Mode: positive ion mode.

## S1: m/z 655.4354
563.3743|100[C36H51O5+ loss of C7H8] 203.1434|93[C14H19O+] 205.1589|68[C14H21O+] 221.1539|53[C14H21O2+] 109.1012|52[C8H13+] 231.1747|44[C16H23O+] 165.0914|42[C10H13O2+] 149.0963|40[C10H13O+] 163.1119|37[C11H15O+] 173.1329|37[C13H17+]
Result: Ion formula probably C43H59O5+. tR 10.4 min.

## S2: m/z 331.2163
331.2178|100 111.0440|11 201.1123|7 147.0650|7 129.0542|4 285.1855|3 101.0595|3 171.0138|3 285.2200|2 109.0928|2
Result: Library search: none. No confident formula. Low-mass fragments fit 111.0440 C6H7O2+, 101.0595 C5H9O2+. tR 10.4 min.

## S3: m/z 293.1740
237.1122|100[C13H17O4+ loss of C4H8] 293.1743|48[precursor] 209.1173|44[C12H17O3+ loss of C5H8O] 181.0496|35[C9H9O4+] 153.0547|12[C8H9O3+] 219.1020|10[C13H15O3+ loss of C4H10O] 191.1066|9[C12H15O2+] 111.0440|8[C6H7O2+] 195.1015|5[C11H15O3+ loss of C6H10O] 163.0390|5[C9H7O3+]
Result: Likely formula C17H24O4 ([M+H]+, ion C17H25O4+). tR 10.5 min.

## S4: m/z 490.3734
104.1070|100[C5H14NO+] 490.3720|90[precursor] 132.1020|19[C6H14NO2+] 426.1398|5 86.0962|4 421.1317|2 444.1487|2
Result: [M+H]+ of C26H51NO7; probably LDGCC 16:0, CCCCCCCCCCCCCCCC(=O)OCC(O)COC(OCC[N+](C)(C)C)C(=O)[O-] or a near isomer. tR 10.5 min.
Candidates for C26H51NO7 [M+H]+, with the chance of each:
- LDGCC 16:0, CCCCCCCCCCCCCCCC(=O)OCC(O)COC(OCC[N+](C)(C)C)C(=O)[O-], p=0.84
- something else, p=0.16

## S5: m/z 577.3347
577.3333|100[precursor] 405.2253|46[C21H34NaO6+] 109.1012|13[C8H13+] 195.0989|6[C9H16NaO3+] 383.2426|5[C21H35O6+] 173.1169|3[C9H17O3+] 119.0858|1 81.0700|1 213.1270|1 91.0539|1
Result: Ion formula probably C30H50NaO9+. tR 10.5 min.

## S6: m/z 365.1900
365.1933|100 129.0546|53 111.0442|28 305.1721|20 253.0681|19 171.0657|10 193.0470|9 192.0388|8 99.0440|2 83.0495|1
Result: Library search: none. No confident formula. Low-mass fragments fit 129.0546 C6H9O3+, 111.0442 C6H7O2+. tR 10.7 min.

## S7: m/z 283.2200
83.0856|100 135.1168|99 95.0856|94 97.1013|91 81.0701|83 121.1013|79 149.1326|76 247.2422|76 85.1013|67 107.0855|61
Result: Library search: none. No confident formula. Low-mass fragments fit 149.1326 C11H17+, 135.1168 C10H15+, 121.1013 C9H13+, 107.0855 C8H11+, 97.1013 C7H13+, 95.0856 C7H11+, 85.1013 C6H13+, 83.0856 C6H11+, 81.0701 C6H9+. tR 10.7 min.

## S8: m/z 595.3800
595.3813|100[precursor] 221.1530|34[C14H21O2+] 503.3534|33 203.1432|33[C14H19O+] 157.1014|32 165.0911|32[C10H13O2+] 151.1119|32[C10H15O+] 119.0856|24[C9H11+] 145.1012|22[C11H13+] 171.1169|22[C13H15+]
Result: Ion formula probably C31H56NaO9+. This ion alone may not settle the call. tR 10.7 min.

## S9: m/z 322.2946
89.0598|100 151.0966|91[C6H15O4+] 133.0860|30 305.2675|20 85.1012|18[C6H13+] 107.0705|4[C4H11O3+] 83.0854|2 304.2084|2 159.1963|2 314.8463|2
Result: Tentatively 2-[2-(2-undecoxyethoxy)ethoxy]ethanol, CCCCCCCCCCCOCCOCCOCCO or a related isomer (C17H36O4, [M+NH4]+). Likely class: Organooxygen compounds. tR 10.7 min.
Candidates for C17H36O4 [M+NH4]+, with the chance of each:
- 2-[2-(2-undecoxyethoxy)ethoxy]ethanol, CCCCCCCCCCCOCCOCCOCCO, p=0.69
- 2-[2-[2-(9-methyldecoxy)ethoxy]ethoxy]ethanol, CC(C)CCCCCCCCOCCOCCOCCO, p=0.07
- something else, p=0.24

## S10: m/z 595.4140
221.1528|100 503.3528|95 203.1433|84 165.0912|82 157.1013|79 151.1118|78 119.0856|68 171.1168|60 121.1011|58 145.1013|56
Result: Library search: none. No confident formula. Low-mass fragments fit 171.1168 C13H15+, 151.1118 C10H15O+, 145.1013 C11H13+, 121.1011 C9H13+, 119.0856 C9H11+. tR 10.7 min.

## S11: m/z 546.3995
89.0598|100 133.0860|65 121.0648|37[C8H9O+] 291.2315|36[C19H31O2+] 247.2056|27[C17H27O+] 165.0911|23[C10H13O2+] 529.3737|21[C29H53O8+ loss of NH3] 85.1013|20[C6H13+] 177.1122|19 403.2328|18[C20H35O8+]
Result: Tentatively CCCCCCCCCc1ccc(OCCOCCOCCOCCOCCOCCOCCO)cc1 or a related isomer (C29H52O8, [M+NH4]+). tR 10.7 min.
Candidates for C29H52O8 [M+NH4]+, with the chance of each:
- CCCCCCCCCc1ccc(OCCOCCOCCOCCOCCOCCOCCO)cc1, p=0.22
- CCCCCCC(C)(C)c1ccc(OCCOCCOCCOCCOCCOCCOCCO)cc1, p=0.18
- something else, p=0.60

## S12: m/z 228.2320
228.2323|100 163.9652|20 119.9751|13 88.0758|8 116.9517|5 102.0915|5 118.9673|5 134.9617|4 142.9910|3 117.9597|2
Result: Ion formula C14H30NO+; adduct and structure open. tR 10.7 min.

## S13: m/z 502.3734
89.0598|100 133.0860|68 121.0648|54[C8H9O+] 359.2067|47[C18H31O7+] 165.0912|42[C10H13O2+] 291.2315|40 247.2058|28[C17H27O+] 485.3470|26[C27H49O7+ loss of NH3] 85.1013|22[C6H13+] 177.1124|17
Result: Tentatively CCCCCCCCCc1ccc(OCCOCCOCCOCCOCCOCCO)cc1 or a related isomer (C27H48O7, [M+NH4]+). tR 10.7 min.
Candidates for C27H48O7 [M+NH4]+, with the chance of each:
- CCCCCCC(C)(C)c1ccc(OCCOCCOCCOCCOCCOCCO)cc1, p=0.21
- CCCCCCCCCc1ccc(OCCOCCOCCOCCOCCOCCO)cc1, p=0.14
- something else, p=0.65

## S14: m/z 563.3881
133.1012|100[C10H13+] 471.3255|73[C33H43O2+ loss of C7H8] 157.1014|64 171.1170|55[C13H15+] 173.1326|47[C13H17+] 119.0856|44[C9H11+] 563.3914|42[precursor] 143.0856|41[C11H11+] 221.1539|40[C14H21O2+] 203.1434|37[C14H19O+]
Result: Likely formula C40H50O2 ([M+H]+, ion C40H51O2+). tR 10.7 min.

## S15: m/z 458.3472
315.1801|100[C16H27O6+] 121.0648|94[C8H9O+] 133.0860|84 89.0598|82 165.0910|63[C10H13O2+] 441.3218|31[C25H45O6+ loss of NH3] 85.1013|26[C6H13+] 209.1173|26[C12H17O3+] 291.2304|20 93.0700|12[C7H9+]
Result: Tentatively CCCCCCCCCc1ccc(OCCOCCOCCOCCOCCO)cc1 or a related isomer (C25H44O6, [M+NH4]+). Likely class: Benzene and substituted derivatives. tR 10.7 min.
Candidates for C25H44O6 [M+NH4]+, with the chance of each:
- CCCCCCC(C)(C)c1ccc(OCCOCCOCCOCCOCCO)cc1, p=0.28
- CCCCCCCCCc1ccc(OCCOCCOCCOCCOCCO)cc1, p=0.14
- something else, p=0.58

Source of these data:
Source given for the study: environmental samples
MS platform: Q Exactive
Sample: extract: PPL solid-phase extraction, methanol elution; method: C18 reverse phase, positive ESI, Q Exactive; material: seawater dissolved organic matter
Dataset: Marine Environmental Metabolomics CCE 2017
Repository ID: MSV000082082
